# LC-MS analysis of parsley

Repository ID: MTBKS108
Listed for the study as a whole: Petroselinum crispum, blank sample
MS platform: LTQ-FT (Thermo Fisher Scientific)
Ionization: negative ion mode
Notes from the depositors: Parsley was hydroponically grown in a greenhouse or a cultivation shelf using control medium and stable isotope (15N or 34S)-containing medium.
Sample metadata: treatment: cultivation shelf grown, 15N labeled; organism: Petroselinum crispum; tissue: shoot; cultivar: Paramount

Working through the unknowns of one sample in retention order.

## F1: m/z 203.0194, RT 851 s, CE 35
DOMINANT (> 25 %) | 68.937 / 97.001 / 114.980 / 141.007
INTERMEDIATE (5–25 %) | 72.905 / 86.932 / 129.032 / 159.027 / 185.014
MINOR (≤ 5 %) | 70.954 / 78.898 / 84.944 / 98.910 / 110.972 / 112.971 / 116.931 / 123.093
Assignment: Composition C7H7O7-; not identified further. A better scan would help confirm this. Much of the strong signal is not assigned to this ion. The spectrum may be mixed.

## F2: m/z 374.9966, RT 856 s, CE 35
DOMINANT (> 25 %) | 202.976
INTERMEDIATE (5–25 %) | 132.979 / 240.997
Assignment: Reads as inorganic or metal-containing ion. Estimated probability 0.65.

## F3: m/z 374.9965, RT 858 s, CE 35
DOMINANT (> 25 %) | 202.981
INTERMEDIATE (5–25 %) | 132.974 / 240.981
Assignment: Reads as inorganic or metal-containing ion. Estimated probability 0.65.

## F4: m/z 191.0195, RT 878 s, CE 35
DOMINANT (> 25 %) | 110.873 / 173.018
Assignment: Composition C6H7O7-; not identified further. A better scan would help confirm this. Much of the strong signal is not assigned to this ion. The spectrum may be mixed.

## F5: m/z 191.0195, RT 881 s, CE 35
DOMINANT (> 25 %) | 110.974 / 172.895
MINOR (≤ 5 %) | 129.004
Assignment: Composition C6H7O7-; not identified further. A better scan would help confirm this. Much of the strong signal is not assigned to this ion.

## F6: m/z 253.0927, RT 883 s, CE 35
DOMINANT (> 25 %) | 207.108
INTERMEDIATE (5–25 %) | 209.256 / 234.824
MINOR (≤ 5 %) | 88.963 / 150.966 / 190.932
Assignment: Best ion formula, uncertain: C9H17O8-. A better scan would help confirm this. Much of the strong signal is not assigned to this ion.

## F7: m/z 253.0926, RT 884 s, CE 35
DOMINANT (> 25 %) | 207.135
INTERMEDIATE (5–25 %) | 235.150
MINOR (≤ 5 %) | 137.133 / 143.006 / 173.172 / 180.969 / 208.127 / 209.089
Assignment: Best ion formula, uncertain: C9H17O8-. A better scan would help confirm this. Much of the strong signal is not assigned to this ion.

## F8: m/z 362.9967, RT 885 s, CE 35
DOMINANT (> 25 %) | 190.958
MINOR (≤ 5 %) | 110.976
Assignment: Reads as inorganic or metal-containing ion. Estimated probability 0.65.

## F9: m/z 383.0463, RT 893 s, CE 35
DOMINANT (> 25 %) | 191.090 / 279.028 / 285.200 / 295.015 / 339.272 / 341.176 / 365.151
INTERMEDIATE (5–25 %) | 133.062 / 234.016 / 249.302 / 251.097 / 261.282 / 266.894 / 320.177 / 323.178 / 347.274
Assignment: Best ion formula, uncertain: C12H15O14-. This ion alone may not settle the call. Much of the strong signal is not assigned to this ion.

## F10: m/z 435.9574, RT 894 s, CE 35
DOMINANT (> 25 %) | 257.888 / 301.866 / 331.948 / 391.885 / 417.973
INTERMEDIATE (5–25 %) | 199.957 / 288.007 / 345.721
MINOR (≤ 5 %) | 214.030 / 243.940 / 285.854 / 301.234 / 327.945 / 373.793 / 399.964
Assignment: Reads as inorganic or metal-containing ion. Estimated probability 0.65.

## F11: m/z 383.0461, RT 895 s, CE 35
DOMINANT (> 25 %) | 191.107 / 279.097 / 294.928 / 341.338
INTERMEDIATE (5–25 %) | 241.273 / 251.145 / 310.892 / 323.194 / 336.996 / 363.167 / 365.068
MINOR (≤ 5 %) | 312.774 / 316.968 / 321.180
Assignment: Best ion formula, uncertain: C12H15O14-. This ion alone may not settle the call. Much of the strong signal is not assigned to this ion.

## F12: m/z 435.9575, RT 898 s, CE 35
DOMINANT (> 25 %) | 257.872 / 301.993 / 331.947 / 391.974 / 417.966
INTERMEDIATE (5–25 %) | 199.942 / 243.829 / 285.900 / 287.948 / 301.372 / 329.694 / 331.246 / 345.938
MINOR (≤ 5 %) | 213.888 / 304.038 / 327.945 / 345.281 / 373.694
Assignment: Reads as inorganic or metal-containing ion. Estimated probability 0.65.

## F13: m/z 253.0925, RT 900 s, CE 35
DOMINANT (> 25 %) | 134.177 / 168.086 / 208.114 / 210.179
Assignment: Best ion formula, uncertain: C9H17O8-. A better scan would help confirm this. Much of the strong signal is not assigned to this ion.

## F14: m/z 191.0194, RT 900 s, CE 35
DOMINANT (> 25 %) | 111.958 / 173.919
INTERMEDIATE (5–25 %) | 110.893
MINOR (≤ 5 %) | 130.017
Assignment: Best ion formula, uncertain: C6H7O7-. A better scan would help confirm this. Much of the strong signal is not assigned to this ion. The spectrum may be mixed.

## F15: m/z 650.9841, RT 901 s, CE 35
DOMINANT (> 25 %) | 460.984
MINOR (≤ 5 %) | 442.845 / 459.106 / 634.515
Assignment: Reads as inorganic or metal-containing ion. Estimated probability 0.65.

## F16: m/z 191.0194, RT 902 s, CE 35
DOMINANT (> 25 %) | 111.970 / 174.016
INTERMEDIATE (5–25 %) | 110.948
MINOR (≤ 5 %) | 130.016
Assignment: Best ion formula, uncertain: C6H7O7-. A better scan would help confirm this. Much of the strong signal is not assigned to this ion. The spectrum may be mixed.

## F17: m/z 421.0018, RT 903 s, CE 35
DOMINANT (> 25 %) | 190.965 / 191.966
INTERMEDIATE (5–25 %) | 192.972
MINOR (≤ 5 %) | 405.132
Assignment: Reads as inorganic or metal-containing ion. A better scan would help confirm this. Estimated probability 0.78.

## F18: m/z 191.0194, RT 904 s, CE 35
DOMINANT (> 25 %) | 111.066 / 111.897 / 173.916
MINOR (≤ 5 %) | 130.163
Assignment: Best ion formula, uncertain: C6H7O7-. A better scan would help confirm this. Much of the strong signal is not assigned to this ion. The spectrum may be mixed.

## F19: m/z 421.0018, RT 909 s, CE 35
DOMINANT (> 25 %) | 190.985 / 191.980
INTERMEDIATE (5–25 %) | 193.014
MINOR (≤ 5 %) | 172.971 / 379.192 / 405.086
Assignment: Reads as inorganic or metal-containing ion. Estimated probability 0.80.

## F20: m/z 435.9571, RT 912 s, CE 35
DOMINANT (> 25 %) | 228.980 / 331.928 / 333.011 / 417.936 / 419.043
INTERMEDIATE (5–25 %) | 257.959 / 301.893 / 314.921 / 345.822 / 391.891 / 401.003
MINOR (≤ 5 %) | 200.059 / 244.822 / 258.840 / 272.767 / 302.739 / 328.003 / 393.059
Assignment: Reads as inorganic or metal-containing ion. Estimated probability 0.65.

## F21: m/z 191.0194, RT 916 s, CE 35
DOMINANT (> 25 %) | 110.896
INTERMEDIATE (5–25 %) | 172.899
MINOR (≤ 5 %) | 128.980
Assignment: Best ion formula, uncertain: C6H7O7-. A better scan would help confirm this. Much of the strong signal is not assigned to this ion. The spectrum may be mixed.

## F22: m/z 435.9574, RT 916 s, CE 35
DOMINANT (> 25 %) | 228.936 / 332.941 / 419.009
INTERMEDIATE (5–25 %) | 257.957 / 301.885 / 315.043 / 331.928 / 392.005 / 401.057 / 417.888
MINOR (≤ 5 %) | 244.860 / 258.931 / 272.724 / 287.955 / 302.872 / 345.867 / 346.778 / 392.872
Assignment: Reads as inorganic or metal-containing ion. Estimated probability 0.65.

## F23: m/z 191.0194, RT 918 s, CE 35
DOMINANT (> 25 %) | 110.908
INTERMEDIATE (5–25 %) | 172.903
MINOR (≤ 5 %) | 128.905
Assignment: Best ion formula, uncertain: C6H7O7-. A better scan would help confirm this. Much of the strong signal is not assigned to this ion. The spectrum may be mixed.

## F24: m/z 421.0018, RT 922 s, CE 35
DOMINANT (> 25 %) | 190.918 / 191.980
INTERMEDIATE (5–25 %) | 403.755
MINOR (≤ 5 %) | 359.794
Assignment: Reads as inorganic or metal-containing ion. Estimated probability 0.65.

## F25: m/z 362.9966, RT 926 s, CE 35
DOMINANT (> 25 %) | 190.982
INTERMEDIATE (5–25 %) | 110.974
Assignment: Reads as inorganic or metal-containing ion. Estimated probability 0.65.
